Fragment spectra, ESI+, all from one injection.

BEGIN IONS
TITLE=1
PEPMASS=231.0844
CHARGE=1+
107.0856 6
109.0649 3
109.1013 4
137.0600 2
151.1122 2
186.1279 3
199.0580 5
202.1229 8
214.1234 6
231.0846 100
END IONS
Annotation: Losses from the precursor: CH4O to 199.0580. Small ions: 107.0856 C8H11+. No confident formula. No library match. Eluted at 0.7 min.

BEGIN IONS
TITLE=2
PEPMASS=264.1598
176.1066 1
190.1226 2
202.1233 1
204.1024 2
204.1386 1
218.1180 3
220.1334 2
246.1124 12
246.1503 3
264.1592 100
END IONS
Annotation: The ion is C15H22NO3+. Eluted at 0.7 min.

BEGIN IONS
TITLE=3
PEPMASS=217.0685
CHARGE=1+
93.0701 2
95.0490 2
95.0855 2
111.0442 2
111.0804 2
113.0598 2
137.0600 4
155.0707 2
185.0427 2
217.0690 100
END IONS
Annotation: C7H14NaO6+; most likely C7H14O6 as [M+Na]+. No structure assigned. Eluted at 0.8 min.

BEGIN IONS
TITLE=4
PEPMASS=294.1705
85.0286 2 C4H5O2+
99.0442 2 C5H7O2+
111.0440 2 C6H7O2+
230.1196 2
248.1264 2
258.1168 2
262.1289 4
276.1196 6
277.1190 3
294.1707 100 C16H24NO4+ precursor
END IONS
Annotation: The ion is C16H24NO4+. This scan alone may not settle the call. (p = 0.96). Eluted at 0.8 min.

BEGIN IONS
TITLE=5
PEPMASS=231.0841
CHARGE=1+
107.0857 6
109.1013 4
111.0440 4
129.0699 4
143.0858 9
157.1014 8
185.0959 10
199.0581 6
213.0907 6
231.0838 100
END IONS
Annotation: Best ion formula, uncertain: C8H16NaO6+. This scan alone may not settle the call. Eluted at 0.8 min.

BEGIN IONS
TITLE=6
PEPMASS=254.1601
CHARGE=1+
87.0442 57 C4H7O2+
97.0286 43 C5H5O2+
99.0442 48 C5H7O2+
127.0391 100 C6H7O3+
141.0546 87 C7H9O3+
169.0501 47
183.0289 38
208.0969 46
236.0907 78
236.1293 53
END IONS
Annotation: The ion is C10H24NO6+. This scan alone may not settle the call. (p = 0.91). Eluted at 0.8 min.

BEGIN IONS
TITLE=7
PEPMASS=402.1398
81.0338 53 C5H5O+
85.0286 51 C4H5O2+
99.0442 62 C5H7O2+
127.0392 63 C6H7O3+
159.0654 72 C7H11O4+
191.0916 61 C8H15O5+
321.0977 70 C16H17O7+ (loss of CH7NO3)
349.0926 75 C17H17O8+ (loss of 2 H2O + NH3)
367.1039 100
385.1147 50
END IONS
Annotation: C17H24NO10+; most likely C17H20O10 as [M+NH4]+. No structure assigned. (p = 0.96). Eluted at 1.0 min.

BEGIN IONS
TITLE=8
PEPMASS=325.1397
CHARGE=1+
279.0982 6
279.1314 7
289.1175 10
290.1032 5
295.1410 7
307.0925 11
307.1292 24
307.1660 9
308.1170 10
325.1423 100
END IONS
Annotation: Losses from the precursor: H2O to 307.1292, H2O + NH3 to 290.1032, 2 H2O to 289.1175, C2H6O to 279.0982. No confident formula. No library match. Eluted at 1.0 min.

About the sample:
Source given for the study: environmental samples
MS platform: Q Exactive
Study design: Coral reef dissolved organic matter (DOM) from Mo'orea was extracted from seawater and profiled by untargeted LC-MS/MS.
Setting: coral reef, Mo'orea
Material: seawater DOM (PPL extract)
Method: Q Exactive LC-MS/MS, PPL extract
Dataset: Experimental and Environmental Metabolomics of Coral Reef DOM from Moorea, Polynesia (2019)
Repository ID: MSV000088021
